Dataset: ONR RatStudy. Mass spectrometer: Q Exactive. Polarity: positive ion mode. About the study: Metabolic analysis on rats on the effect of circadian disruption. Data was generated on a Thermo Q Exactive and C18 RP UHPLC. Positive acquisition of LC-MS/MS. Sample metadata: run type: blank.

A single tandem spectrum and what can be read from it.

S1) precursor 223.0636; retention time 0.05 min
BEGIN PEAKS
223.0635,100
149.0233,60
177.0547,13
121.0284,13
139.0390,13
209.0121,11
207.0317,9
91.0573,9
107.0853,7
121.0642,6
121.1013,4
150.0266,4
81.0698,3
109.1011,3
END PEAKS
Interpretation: Reads as inorganic or metal-containing ion. This scan alone may not settle the call. Confidence 0.78.
